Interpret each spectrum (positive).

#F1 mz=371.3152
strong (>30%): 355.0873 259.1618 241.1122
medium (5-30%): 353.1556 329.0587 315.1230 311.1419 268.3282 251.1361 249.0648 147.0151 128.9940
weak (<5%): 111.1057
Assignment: Best ion formula, uncertain: C22H43O4+. This scan alone may not settle the call. Some main peaks are unassigned, so the spectrum may be mixed. Observed at 9.1 min.

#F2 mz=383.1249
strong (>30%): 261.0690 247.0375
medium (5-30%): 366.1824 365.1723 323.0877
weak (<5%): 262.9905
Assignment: Best ion formula, uncertain: C23H20NaO4+. This scan alone may not settle the call. Observed at 9.2 min.
Annotated peaks: m/z 247.0375 C14H8NaO3+ (loss of C9H12O)

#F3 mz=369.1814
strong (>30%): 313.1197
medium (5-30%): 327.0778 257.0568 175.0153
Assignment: Best ion formula, uncertain: C21H25N2O4+. Observed at 9.2 min.
Annotated peaks: m/z 257.0568 C13H9N2O4+ (loss of C8H16); m/z 313.1197 C17H17N2O4+ (loss of C4H8)

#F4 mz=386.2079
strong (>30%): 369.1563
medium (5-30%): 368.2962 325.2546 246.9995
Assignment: Best ion formula, uncertain: C21H28N3O4+. This ion alone may not settle the call. Some main peaks are unassigned, so the spectrum may be mixed. Observed at 9.2 min.

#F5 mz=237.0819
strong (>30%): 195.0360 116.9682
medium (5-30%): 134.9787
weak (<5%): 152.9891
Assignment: Likely calcium adduct ion: CaC8H21O3S+. This scan alone may not settle the call. Observed at 9.4 min.

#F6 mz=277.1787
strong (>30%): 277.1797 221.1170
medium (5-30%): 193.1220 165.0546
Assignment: C17H25O3+; most likely C17H24O3 as [M+H]+. No structure assigned. Observed at 9.4 min.
Annotated peaks: m/z 165.0546 C9H9O3+ (loss of C8H16); m/z 193.1220 C12H17O2+ (loss of C5H8O); m/z 221.1170 C13H17O3+ (loss of C4H8); m/z 277.1797 precursor

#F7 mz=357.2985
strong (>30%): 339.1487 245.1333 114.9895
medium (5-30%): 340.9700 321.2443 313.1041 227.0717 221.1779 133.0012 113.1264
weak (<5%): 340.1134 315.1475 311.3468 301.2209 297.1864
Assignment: Best ion formula, uncertain: C21H41O4+. This scan alone may not settle the call. Some main peaks are unassigned, so the spectrum may be mixed. Observed at 9.5 min.

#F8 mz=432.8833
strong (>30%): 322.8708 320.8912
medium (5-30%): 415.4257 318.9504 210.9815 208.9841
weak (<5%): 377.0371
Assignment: Reads as inorganic or metal-containing ion. This scan alone may not settle the call. Observed at 9.7 min.

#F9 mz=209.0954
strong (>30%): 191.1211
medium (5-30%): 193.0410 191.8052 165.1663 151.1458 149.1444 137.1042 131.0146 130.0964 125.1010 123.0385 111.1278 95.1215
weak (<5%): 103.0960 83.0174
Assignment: Best ion formula, uncertain: C15H13O+. This scan alone may not settle the call. Some main peaks are unassigned, so the spectrum may be mixed. Observed at 9.7 min.

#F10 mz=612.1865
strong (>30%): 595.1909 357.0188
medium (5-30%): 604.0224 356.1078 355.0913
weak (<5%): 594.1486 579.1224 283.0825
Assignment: Reads as siloxane background ion. This scan alone may not settle the call. Observed at 9.8 min.

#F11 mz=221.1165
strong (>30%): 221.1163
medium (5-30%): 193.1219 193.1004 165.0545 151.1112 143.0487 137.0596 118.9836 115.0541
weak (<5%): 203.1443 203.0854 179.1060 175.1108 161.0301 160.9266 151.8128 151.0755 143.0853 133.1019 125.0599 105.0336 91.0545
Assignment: C13H17O3+; most likely C13H16O3 as [M+H]+. No structure assigned. Observed at 9.9 min.
Annotated peaks: m/z 91.0545 C7H7+ (loss of C6H10O3); m/z 105.0336 C7H5O+ (loss of C6H12O2); m/z 115.0541 C9H7+ (loss of C4H10O3); m/z 125.0599 C7H9O2+ (loss of C6H8O); m/z 133.1019 C10H13+ (loss of C3H4O3); m/z 137.0596 C8H9O2+ (loss of C5H8O); m/z 143.0487 C10H7O+ (loss of C3H10O2); m/z 143.0853 C11H11+ (loss of C2H6O3); m/z 151.0755 C9H11O2+ (loss of C4H6O); m/z 151.1112 C10H15O+ (loss of C3H2O2); m/z 165.0545 C9H9O3+ (loss of C4H8); m/z 175.1108 C12H15O+ (loss of CH2O2); m/z 179.1060 C11H15O2+ (loss of C2H2O); m/z 193.1219 C12H17O2+ (loss of CO); m/z 221.1163 precursor
Ranked candidates for C13H16O3 [M+H]+: 8-methoxy-2,2-dimethyl-3,4-dihydrochromene-6-carbaldehyde, COc1cc(C=O)cc2c1OC(C)(C)CC2 (24%); none of these (76%)

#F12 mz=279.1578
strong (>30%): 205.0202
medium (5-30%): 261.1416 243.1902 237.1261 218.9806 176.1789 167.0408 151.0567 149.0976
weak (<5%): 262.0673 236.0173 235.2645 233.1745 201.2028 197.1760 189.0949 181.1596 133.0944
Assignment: Composition C16H23O4+; not identified further. This scan alone may not settle the call. Some main peaks are unassigned, so the spectrum may be mixed. Observed at 10.0 min.

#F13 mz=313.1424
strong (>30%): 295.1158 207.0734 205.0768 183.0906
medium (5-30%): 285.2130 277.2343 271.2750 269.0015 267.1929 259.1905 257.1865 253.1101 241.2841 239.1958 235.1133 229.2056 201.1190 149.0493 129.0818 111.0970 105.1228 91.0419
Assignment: Composition C19H21O4+; not identified further. This scan alone may not settle the call. Some main peaks are unassigned, so the spectrum may be mixed. Observed at 10.2 min.

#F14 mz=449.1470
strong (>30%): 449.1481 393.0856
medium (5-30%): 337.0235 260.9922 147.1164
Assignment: Neutral losses: C4H8 to 393.0856. Small ions: 147.1164 C11H15+. No formula scored well. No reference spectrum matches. Observed at 10.2 min.

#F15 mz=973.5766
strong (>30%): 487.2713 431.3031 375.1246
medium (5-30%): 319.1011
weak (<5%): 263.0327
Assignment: Best ion formula, uncertain: C54H82N2NaO12+. Observed at 10.3 min.
Annotated peaks: m/z 431.3031 C27H40N2NaO+

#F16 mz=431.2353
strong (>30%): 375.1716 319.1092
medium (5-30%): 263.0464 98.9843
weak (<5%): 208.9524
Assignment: Neutral losses: C4H8 to 375.1716. Ranked ion formulas (unconfirmed): C25H36O4P+ (score 0.22, explains 89%). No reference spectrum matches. Observed at 10.5 min.

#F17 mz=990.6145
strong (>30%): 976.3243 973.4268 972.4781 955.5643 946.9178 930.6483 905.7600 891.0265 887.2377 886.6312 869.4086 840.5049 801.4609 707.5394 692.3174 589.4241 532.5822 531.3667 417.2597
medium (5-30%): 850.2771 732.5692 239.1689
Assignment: Best ion formula, uncertain: C58H90NO8P2+. This ion alone may not settle the call. Some main peaks are unassigned, so the spectrum may be mixed. Observed at 10.5 min.

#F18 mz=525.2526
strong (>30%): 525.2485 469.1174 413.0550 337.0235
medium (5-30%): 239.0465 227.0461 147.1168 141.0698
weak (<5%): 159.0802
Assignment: Small ions: 147.1168 C11H15+, 141.0698 C11H9+. No formula scored well. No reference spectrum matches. Observed at 10.7 min.

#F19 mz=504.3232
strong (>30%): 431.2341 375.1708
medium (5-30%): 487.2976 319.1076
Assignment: C29H47NO4P+; most likely C29H43O4P as [M+NH4]+. No structure assigned. Observed at 10.7 min.
Annotated peaks: m/z 319.1076 C17H20O4P+ (loss of C12H27N); m/z 375.1708 C21H28O4P+ (loss of C8H19N); m/z 431.2341 C25H36O4P+ (loss of C4H11N); m/z 487.2976 C29H44O4P+ (loss of NH3)
Ranked candidates for C29H43O4P [M+NH4]+: CC(C)(C)c1cc2c(c(C(C)(C)C)c1)OP(=O)(O)Oc1c(cc(C(C)(C)C)cc1C(C)(C)C)C2 (37%); none of these (63%)

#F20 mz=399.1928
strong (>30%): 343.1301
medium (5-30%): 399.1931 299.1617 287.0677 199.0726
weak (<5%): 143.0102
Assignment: Neutral losses: C4H8 to 343.1301. Ranked ion formulas (unconfirmed): C20H32O6P+ (score 0.55, explains 100%). If right, neutral C20H31O6P, [M+H]+. Assuming C20H32O6P+: assigned ions: 343.1301 C16H24O6P+, 299.1617 C12H28O6P+, 287.0677 C12H16O6P+, 199.0726 C6H16O5P+, 143.0102 C2H8O5P+. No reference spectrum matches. Observed at 10.9 min.

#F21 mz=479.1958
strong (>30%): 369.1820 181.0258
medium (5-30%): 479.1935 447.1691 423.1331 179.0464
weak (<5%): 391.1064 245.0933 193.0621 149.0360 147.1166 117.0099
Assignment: Neutral losses: CH4O to 447.1691. Ranked ion formulas (unconfirmed): C21H37O8P2+ (score 0.20, explains 100%). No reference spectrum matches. Observed at 10.9 min.

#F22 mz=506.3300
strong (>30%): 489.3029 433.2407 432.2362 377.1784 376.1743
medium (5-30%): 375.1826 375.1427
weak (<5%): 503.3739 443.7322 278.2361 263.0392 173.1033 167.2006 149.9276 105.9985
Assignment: Neutral losses: NH3 to 489.3029. No formula scored well. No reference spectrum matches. Observed at 11.2 min.

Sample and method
Species: Homo sapiens
Mass spectrometer: LTQ Orbitrap Velos
Extract: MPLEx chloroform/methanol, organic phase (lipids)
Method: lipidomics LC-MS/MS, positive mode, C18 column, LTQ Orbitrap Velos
Strain: Calu-3
Treatment: pandemic H1N1 influenza virus (Cal04)
Material: cultured lung cells, lipid extract
Time: 48 h
Data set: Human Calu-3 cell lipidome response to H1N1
Tags: omics, lipidomics, H7N9
Accession: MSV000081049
